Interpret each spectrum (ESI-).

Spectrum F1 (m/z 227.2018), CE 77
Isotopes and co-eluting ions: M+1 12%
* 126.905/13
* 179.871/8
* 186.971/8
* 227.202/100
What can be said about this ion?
Ion formula C14H27O2-; adduct and structure open. May be an in-source fragment. tR 1.7 min.

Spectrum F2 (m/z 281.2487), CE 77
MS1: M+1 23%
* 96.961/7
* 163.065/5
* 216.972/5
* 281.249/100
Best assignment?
Ion formula C18H33O2-; adduct and structure open. May be an in-source fragment. tR 1.7 min.

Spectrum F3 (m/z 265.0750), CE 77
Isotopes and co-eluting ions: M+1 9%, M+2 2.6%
* 59.014/100 [C2H3O2-]
* 79.958/14
* 96.960/42 [HO4S- (C10H16O2 lost)]
Identity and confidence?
Ion formula probably C10H17O6S-. A better scan would help confirm this. Confidence 0.87. tR 1.8 min.

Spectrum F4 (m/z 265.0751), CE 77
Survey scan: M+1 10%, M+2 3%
* 59.014/100 [C2H3O2-]
* 69.075/8
* 79.958/31
* 96.960/61 [HO4S- (C10H16O2 lost)]
Which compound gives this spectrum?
Ion formula probably C10H17O6S-. A better scan would help confirm this. Confidence 0.89. tR 1.7 min.

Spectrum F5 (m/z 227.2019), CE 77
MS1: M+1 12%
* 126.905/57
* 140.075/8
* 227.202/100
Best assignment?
Ion formula C14H27O2-; adduct and structure open. A better scan would help confirm this. tR 1.9 min.

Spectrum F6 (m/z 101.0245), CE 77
* 59.011/8
* 59.014/45 [C2H3O2- (C2H2O lost)]
* 73.030/100 [C3H5O2- (CO lost)]
* 101.024/66 [C4H5O3- (precursor)]
Annotation?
Ion C4H5O3-, likely [M-H]- of C4H6O3; structure open. Confidence 0.89. The spectrum may be mixed. tR 1.7 min.
Candidates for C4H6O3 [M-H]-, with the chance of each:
7% C=C(O)C(=O)CO (in silico)
6% 3-methoxy-2-oxopropanal, COCC(=O)C=O
6% 2-Oxobutyric acid, CCC(=O)C(=O)O
81% not listed

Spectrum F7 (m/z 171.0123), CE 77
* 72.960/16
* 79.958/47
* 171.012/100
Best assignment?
Ion C7H7O3S-, likely [M-H]- of C7H8O3S; structure open. A better scan would help confirm this. Confidence 0.92. The spectrum may be mixed. tR 1.9 min.
Candidates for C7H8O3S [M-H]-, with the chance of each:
43% p-Toluenesulfonic acid, Cc1ccc(S(=O)(=O)O)cc1
14% 2-Methylbenzenesulfonic acid, Cc1ccccc1S(=O)(=O)O
10% 3-methylbenzenesulfonic acid, Cc1cccc(S(=O)(=O)O)c1
33% not listed

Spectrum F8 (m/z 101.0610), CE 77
* 41.003/8 [C2HO- (C3H8O lost)]
* 50.056/8
* 59.014/32 [C2H3O2- (C3H6 lost)]
* 62.035/7
* 73.030/74 [C3H5O2- (C2H4 lost)]
* 101.061/100 [C5H9O2- (precursor)]
Which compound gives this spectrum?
Ion C5H9O2-, likely [M-H]- of C5H10O2; structure open. Confidence 0.90. The spectrum may be mixed. tR 1.7 min.
Candidates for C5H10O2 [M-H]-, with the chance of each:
16% 2-methylcyclobutane-1,1-diol, CC1CCC1(O)O
3% Ethyl propionate, CCOC(=O)CC
81% not listed

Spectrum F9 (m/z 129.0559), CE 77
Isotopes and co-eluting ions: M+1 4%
* 54.970/35
* 73.029/40 [C3H5O2- (C3H4O lost)]
* 129.056/100 [C6H9O3- (precursor)]
Best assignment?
Ion C6H9O3-, likely [M-H]- of C6H10O3; structure open. A better scan would help confirm this. Confidence 0.84. tR 1.9 min.

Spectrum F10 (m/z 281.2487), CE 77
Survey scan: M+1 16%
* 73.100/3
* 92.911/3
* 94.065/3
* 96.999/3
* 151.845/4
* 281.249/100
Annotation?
Ion formula C18H33O2-; adduct and structure open. May be an in-source fragment. tR 1.9 min.

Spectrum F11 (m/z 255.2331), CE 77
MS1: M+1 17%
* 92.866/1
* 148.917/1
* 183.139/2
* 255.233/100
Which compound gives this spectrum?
Ion formula C16H31O2-; adduct and structure open. May be an in-source fragment. tR 1.7 min.

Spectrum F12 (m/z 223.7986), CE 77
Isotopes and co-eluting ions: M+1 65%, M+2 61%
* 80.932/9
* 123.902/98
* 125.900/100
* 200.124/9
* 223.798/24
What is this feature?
Reads as inorganic or metal-containing ion. A better scan would help confirm this. Confidence 0.78. tR 1.8 min.

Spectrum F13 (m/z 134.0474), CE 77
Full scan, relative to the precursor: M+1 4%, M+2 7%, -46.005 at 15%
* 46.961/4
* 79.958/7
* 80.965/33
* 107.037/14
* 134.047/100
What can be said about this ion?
Ion formula C5H4N5-; adduct and structure open. tR 1.9 min.

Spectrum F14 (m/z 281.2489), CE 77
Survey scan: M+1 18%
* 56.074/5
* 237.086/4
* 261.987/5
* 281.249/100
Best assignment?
Ion formula C18H33O2-; adduct and structure open. May be an in-source fragment. tR 1.8 min.

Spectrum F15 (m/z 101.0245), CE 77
* 59.014/37 [C2H3O2- (C2H2O lost)]
* 73.030/100 [C3H5O2- (CO lost)]
* 73.034/17
* 82.031/12
* 101.025/60 [C4H5O3- (precursor)]
Which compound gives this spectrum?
Ion C4H5O3-, likely [M-H]- of C4H6O3; structure open. Confidence 0.89. tR 1.9 min.
Candidates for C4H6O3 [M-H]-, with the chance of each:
6% C=C(O)C(=O)CO (in silico)
5% 2-Oxobutyric acid, CCC(=O)C(=O)O
89% not listed

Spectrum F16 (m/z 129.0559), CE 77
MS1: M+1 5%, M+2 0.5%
* 64.956/2
* 73.030/5 [C3H5O2- (C3H4O lost)]
* 85.066/2 [C5H9O- (CO2 lost)]
* 111.009/5
* 129.056/100 [C6H9O3- (precursor)]
What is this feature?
Ion C6H9O3-, likely [M-H]- of C6H10O3; structure open. Confidence 0.90. tR 1.7 min.

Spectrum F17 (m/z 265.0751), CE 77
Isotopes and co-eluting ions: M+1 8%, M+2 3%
* 59.014/100 [C2H3O2-]
* 79.957/12
* 85.030/10 [C4H5O2- (C6H12O4S lost)]
* 96.961/46 [HO4S- (C10H16O2 lost)]
* 179.887/8
* 245.069/7
Annotation?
Ion C10H17O6S-, likely [M-H]- of C10H18O6S; structure open. A better scan would help confirm this. Confidence 0.79. tR 1.8 min.

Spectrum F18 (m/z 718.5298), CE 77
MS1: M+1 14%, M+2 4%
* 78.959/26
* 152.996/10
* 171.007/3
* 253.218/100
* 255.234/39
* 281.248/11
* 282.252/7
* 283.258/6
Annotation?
Likely the lipid PE 34:1 (C39H76NO8P, [M-H]-). What was isolated is the M+2 isotope of that ion. Confidence 0.89. tR 1.8 min.

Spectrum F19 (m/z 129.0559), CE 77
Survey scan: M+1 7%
* 73.030/32 [C3H5O2- (C3H4O lost)]
* 125.137/10
* 129.056/100 [C6H9O3- (precursor)]
What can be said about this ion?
Ion C6H9O3-, likely [M-H]- of C6H10O3; structure open. A better scan would help confirm this. Confidence 0.84. tR 1.8 min.

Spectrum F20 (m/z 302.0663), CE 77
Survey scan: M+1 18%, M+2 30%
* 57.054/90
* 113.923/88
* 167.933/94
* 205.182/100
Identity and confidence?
Ion formula probably C10H13ClN5O4-. Much of the strong signal is not assigned to this ion. tR 1.9 min.

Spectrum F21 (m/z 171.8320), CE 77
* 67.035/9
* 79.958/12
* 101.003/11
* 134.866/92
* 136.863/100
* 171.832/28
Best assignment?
Reads as inorganic or metal-containing ion. A better scan would help confirm this. Confidence 0.78. tR 1.9 min.

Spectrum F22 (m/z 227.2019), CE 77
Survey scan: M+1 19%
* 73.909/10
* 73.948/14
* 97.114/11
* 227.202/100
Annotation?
Ion formula C14H27O2-; adduct and structure open. May be an in-source fragment. tR 1.7 min.

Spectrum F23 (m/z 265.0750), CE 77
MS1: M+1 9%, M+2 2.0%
* 59.014/100 [C2H3O2-]
* 79.958/17
* 84.056/9
* 85.029/11 [C4H5O2- (C6H12O4S lost)]
* 94.957/8
* 96.960/57 [HO4S- (C10H16O2 lost)]
* 101.880/8
Identity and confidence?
Ion C10H17O6S-, likely [M-H]- of C10H18O6S; structure open. A better scan would help confirm this. Confidence 0.71. tR 1.9 min.

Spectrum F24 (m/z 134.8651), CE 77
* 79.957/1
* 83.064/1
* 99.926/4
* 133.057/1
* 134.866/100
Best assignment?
Reads as inorganic or metal-containing ion. Confidence 0.65. The spectrum may be mixed. tR 1.7 min.

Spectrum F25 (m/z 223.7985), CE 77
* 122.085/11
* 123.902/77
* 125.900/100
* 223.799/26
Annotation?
Reads as inorganic or metal-containing ion. A better scan would help confirm this. Confidence 0.78. tR 1.9 min.

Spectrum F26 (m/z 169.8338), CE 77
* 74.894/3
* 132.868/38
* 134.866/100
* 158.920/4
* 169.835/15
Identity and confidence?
Reads as inorganic or metal-containing ion. Confidence 0.65. tR 1.8 min.

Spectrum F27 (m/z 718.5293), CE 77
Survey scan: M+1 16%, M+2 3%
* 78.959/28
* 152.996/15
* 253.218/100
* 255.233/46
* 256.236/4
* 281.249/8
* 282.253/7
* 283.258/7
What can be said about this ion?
A weak lead: PE 34:1, C39H76NO8P, [M-H]-. What was isolated is the M+2 isotope of that ion. Confidence 0.54. tR 1.8 min.

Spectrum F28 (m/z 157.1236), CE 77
* 59.014/87 [C2H3O2- (C7H14 lost)]
* 112.923/27
* 148.094/13
* 157.124/100 [C9H17O2- (precursor)]
Annotation?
Ion C9H17O2-, likely [M-H]- of C9H18O2; structure open. Confidence 0.79. The spectrum may be mixed. tR 1.9 min.
Candidates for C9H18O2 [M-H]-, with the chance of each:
28% Heptyl acetate, CCCCCCCOC(C)=O
72% not listed

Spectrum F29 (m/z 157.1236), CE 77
* 56.068/12
* 59.014/100 [C2H3O2- (C7H14 lost)]
* 112.923/26
* 157.124/88 [C9H17O2- (precursor)]
Which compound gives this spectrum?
Ion C9H17O2-, likely [M-H]- of C9H18O2; structure open. Confidence 0.77. The spectrum may be mixed. tR 1.9 min.

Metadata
Sample origin: Escherichia coli
MS platform: Thermo Orbitrap Exploris 240
Run details: material: bacterial cell pellet; strain: clinical isolate; treatment: untreated growth control; time: 2 h; sample source: E coli bacteria medium supernatant; timepoint: 2h
Dataset: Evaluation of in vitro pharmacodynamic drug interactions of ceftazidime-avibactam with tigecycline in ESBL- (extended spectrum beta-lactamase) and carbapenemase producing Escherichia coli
